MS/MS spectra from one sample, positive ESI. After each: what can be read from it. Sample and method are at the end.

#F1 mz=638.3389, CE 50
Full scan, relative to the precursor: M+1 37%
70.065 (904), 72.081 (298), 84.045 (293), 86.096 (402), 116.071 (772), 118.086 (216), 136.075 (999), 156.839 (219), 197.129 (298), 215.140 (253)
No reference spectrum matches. Formula: undetermined. Fragments with one fitting formula: 136.075 C8H10NO+, 118.086 C5H12NO2+, 86.096 C5H12N+, 72.081 C4H10N+, 70.065 C4H8N+. Possible markers: 136.075 (tyrosine immonium), 86.096 (leucine or isoleucine immonium), 70.065 (proline immonium). Elutes at 383 s.

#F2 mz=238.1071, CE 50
55.054 (999, C4H7+), 59.049 (244, C3H7O+), 83.049 (129, C5H7O+), 101.060 (393, C5H9O2+), 120.081 (470, C8H10N+), 121.084 (712), 138.055 (709, C7H8NO2+), 149.060 (101, C9H9O2+ (loss of C3H7NO2)), 167.091 (128), 238.108 (134, precursor)
Ion C12H16NO4+, likely [M]+ of C12H16NO4; structure open. Estimated probability 0.81. The spectrum may be mixed. Elutes at 387 s.
Structure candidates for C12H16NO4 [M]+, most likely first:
  Cc1ccc(C(=O)O)c[n+]1CCCCC(=O)O (in silico): 0.14
  Cc1cc(C(=O)O)cc[n+]1CCCCC(=O)O (in silico): 0.03
  other: 0.83

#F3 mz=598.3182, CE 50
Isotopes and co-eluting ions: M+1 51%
70.065 (999, C4H8N+), 79.092 (56), 86.097 (83, C5H12N+), 127.087 (287, C6H11N2O+), 155.081 (145, C7H11N2O2+), 183.150 (120, C10H19N2O+), 183.798 (38), 256.131 (45, C12H14N7+)
Tentative composition C26H44N7O9+. Estimated probability 0.68. Elutes at 396 s.

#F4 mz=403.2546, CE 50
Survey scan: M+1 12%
70.065 (657, C4H8N+), 72.081 (591, C4H10N+), 79.026 (418), 84.081 (634, C5H10N+), 86.096 (656, C5H12N+), 145.935 (464), 196.066 (999), 198.081 (417), 224.059 (590)
Tentative composition C18H35N4O6+. The call may need more than this one scan. Estimated probability 0.76. Elutes at 399 s.

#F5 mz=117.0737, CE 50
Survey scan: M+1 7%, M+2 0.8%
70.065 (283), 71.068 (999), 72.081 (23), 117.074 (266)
The ion is C5H10NO2+. The selected precursor is its M+1 isotope peak. Elutes at 405 s.

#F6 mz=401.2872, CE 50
60.056 (90), 69.070 (160, C5H9+), 70.065 (719, C4H8N+), 84.044 (261, C4H6NO+), 84.081 (79, C5H10N+), 86.096 (999, C5H12N+), 97.029 (150, C5H5O2+), 102.055 (128, C4H8NO2+), 112.039 (103, C5H6NO2+), 112.087 (58, C5H10N3+), 113.023 (175, C5H5O3+), 114.055 (60, C5H8NO2+), 116.071 (69, C5H10NO2+), 130.050 (110, C5H8NO3+), 136.112 (59, C9H14N+), 148.061 (74, C5H10NO4+), 158.093 (65, C6H12N3O2+), 164.107 (91, C10H14NO+), 175.119 (248, C6H15N4O2+), 177.954 (57), 180.064 (60), 180.102 (110, C10H14NO2+), 182.117 (109, C10H16NO2+), 199.181 (86, C11H23N2O+), 226.107 (231, C11H16NO4+), 288.164 (60), 288.203 (64, C12H26N5O3+), 401.291 (100, precursor)
[M+H]+ of C18H36N6O4; probably leucylisoleucylarginine, CCC(C)C(NC(=O)C(N)CC(C)C)C(=O)NC(CCCN=C(N)N)C(=O)O or a near isomer. Likely class: Polypeptides. Estimated probability 0.90. Elutes at 409 s.

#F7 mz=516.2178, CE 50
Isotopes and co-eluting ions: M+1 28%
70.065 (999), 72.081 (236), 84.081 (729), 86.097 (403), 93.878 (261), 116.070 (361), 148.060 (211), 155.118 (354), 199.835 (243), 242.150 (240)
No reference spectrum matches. Formula candidates: C22H34N3O11+ 0.08. Fragments with one fitting formula: 155.118 C8H15N2O+, 86.097 C5H12N+, 84.081 C5H10N+, 72.081 C4H10N+, 70.065 C4H8N+. Possible markers: 86.097 (leucine or isoleucine immonium), 84.081 (lysine or pipecolate immonium), 70.065 (proline immonium). Elutes at 410 s.

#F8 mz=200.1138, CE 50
46.919 (214), 70.065 (692, C4H8N+), 84.081 (388, C5H10N+), 98.060 (546, C5H8NO+), 99.019 (673, C3H3N2O2+), 99.056 (374, C4H7N2O+), 141.066 (999, C6H9N2O2+ (loss of CH5N3)), 182.093 (323), 183.112 (379, C7H13N5O+•), 200.117 (474)
Ion C7H14N5O2+, likely [M+H]+ of C7H13N5O2; structure open. Estimated probability 0.86. Elutes at 414 s.
Structure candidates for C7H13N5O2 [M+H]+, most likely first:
  2-[3-(2,5-dioxoimidazolidin-4-yl)propyl]guanidine, NC(N)=NCCCC1NC(=O)NC1=O: 0.18
  2-[(1S)-1-(2,5-dioxoimidazolidin-4-yl)propyl]guanidine, CCC(N=C(N)N)C1NC(=O)NC1=O: 0.07
  other: 0.75

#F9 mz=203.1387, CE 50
56.369 (65), 67.431 (61), 86.096 (999, C5H12N+), 105.790 (58), 132.102 (163, C6H14NO2+ (loss of C3H5NO)), 146.932 (58)
Ion C9H19N2O3+, likely [M+H]+ of C9H18N2O3; structure open. Likely class: Carboxylic acids and derivatives. Estimated probability 0.82. Elutes at 415 s.
Structure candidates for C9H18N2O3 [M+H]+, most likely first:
  Ala-Leu, CC(C)CC(NC(=O)C(C)N)C(=O)O: 0.37
  Leu-ala, CC(C)CC(N)C(=O)NC(C)C(=O)O: 0.06
  Ala-Ile, CCC(C)C(NC(=O)C(C)N)C(=O)O: 0.05
  H-Beta-Ala-Leu-OH, CC(C)CC(NC(=O)CCN)C(=O)O: 0.03
  other: 0.49

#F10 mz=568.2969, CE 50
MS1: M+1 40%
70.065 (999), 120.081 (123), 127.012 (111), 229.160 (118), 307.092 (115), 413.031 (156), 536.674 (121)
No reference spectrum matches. Formula: undetermined. Fragments with one fitting formula: 120.081 C8H10N+, 70.065 C4H8N+. Possible markers: 70.065 (proline immonium). Elutes at 434 s.

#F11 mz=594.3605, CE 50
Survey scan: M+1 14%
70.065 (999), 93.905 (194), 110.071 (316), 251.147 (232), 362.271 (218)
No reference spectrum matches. Formula: undetermined. Fragments with one fitting formula: 110.071 C5H8N3+, 70.065 C4H8N+. Possible markers: 110.071 (histidine immonium), 70.065 (proline immonium). Elutes at 440 s.

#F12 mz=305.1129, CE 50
58.065 (391, C3H8N+), 84.081 (289, C5H10N+), 85.084 (196), 91.054 (616, C7H7+), 92.058 (156), 110.097 (139, C7H12N+), 111.100 (162), 120.067 (98), 130.065 (596, C9H8N+), 132.045 (313, C8H6NO+), 157.076 (132, C10H9N2+), 158.060 (999, C10H8NO+), 160.076 (147, C10H10NO+), 175.087 (204, C10H11N2O+), 177.885 (106), 213.240 (160), 241.098 (539, C14H13N2O2+ (loss of CH2O2 + H2O)), 259.108 (128, C14H15N2O3+ (loss of CH2O2))
Ion C15H17N2O5+, likely [M+H]+ of C15H16N2O5; structure open. Estimated probability 0.75. The spectrum may be mixed. Elutes at 441 s.

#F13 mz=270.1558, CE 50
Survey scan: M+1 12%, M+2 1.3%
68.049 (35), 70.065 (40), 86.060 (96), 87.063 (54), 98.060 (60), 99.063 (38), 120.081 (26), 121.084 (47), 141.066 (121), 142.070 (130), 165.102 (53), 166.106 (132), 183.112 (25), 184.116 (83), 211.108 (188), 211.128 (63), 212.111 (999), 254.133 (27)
Ion C11H20N5O3+, likely [M+H]+ of C11H19N5O3; structure open. Some main peaks are unassigned, so the spectrum may be mixed. Elutes at 447 s.

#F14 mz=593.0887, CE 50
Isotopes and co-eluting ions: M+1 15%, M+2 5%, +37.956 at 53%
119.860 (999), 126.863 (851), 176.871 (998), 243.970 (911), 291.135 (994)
Reads as inorganic or metal-containing ion. Estimated probability 0.65. Elutes at 455 s.

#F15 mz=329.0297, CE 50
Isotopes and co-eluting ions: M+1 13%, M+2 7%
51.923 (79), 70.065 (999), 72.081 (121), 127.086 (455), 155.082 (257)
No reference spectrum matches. Formula candidates: C8H15N2O8P2+ 0.15. Fragments with one fitting formula: 72.081 C4H10N+, 70.065 C4H8N+. Possible markers: 70.065 (proline immonium). Elutes at 457 s.

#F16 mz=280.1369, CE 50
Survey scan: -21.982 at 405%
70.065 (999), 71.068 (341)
Ion C14H19N2O4+, likely [M+H]+ of C14H18N2O4; structure open. Likely class: Carboxylic acids and derivatives. The selected precursor is its M+1 isotope peak. Estimated probability 0.90. Elutes at 458 s.

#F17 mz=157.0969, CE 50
44.049 (124, C2H6N+), 70.065 (135, C4H8N+ (loss of C3H5NO2)), 72.081 (999, C4H10N+ (loss of C3H3NO2)), 78.004 (116), 86.096 (168, C5H12N+ (loss of C2HNO2)), 122.936 (120), 129.102 (123, C6H13N2O+ (loss of CO))
Ion C7H13N2O2+, likely [M+H]+ of C7H12N2O2; structure open. Estimated probability 0.90. Elutes at 472 s.

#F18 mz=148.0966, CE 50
46.995 (119), 48.919 (50), 49.900 (61), 56.049 (112, C3H6N+ (loss of C3H8O3)), 57.070 (91, C4H9+ (loss of C2H5NO3)), 67.054 (90, C5H7+ (loss of CH7NO3)), 74.006 (999), 74.024 (190, C2H4NO2+ (loss of C4H10O)), 84.044 (464, C4H6NO+ (loss of C2H8O2)), 84.081 (395, C5H10N+ (loss of CH2O2 + H2O)), 85.065 (573, C5H9O+ (loss of CH5NO2)), 88.022 (88), 102.001 (117), 102.055 (112, C4H8NO2+ (loss of C2H6O)), 102.091 (220, C5H12NO+ (loss of CH2O2)), 120.012 (352), 130.049 (53), 131.852 (54), 148.096 (124, precursor)
The ion is C6H14NO3+. Likely class: Carboxylic acids and derivatives. Estimated probability 1.00. The spectrum may be mixed. Elutes at 473 s.

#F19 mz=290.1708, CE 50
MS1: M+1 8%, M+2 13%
55.054 (146, C4H7+), 56.049 (184, C3H6N+), 57.034 (79, C3H5O+), 58.065 (73, C3H8N+), 69.947 (52), 72.081 (952, C4H10N+), 74.060 (557, C3H8NO+), 84.044 (158, C4H6NO+), 86.096 (124, C5H12N+), 101.071 (329, C4H9N2O+), 110.097 (72, C7H12N+), 128.107 (196, C7H14NO+), 129.102 (142, C6H13N2O+), 173.128 (999, C8H17N2O2+), 180.976 (55)
Tentatively Thr-Val-Ala, CC(NC(=O)C(NC(=O)C(N)C(C)O)C(C)C)C(=O)O or a related isomer (C12H23N3O5, [M+H]+). Estimated probability 0.61. Elutes at 480 s.
Structure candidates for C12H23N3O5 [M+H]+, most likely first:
  Thr-Val-Ala, CC(NC(=O)C(NC(=O)C(N)C(C)O)C(C)C)C(=O)O: 0.61
  other: 0.39

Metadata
Instrument: Thermo Orbitrap Exploris 240
Run type: pooled QC
Sample metadata: material: Bacterial cells
Project: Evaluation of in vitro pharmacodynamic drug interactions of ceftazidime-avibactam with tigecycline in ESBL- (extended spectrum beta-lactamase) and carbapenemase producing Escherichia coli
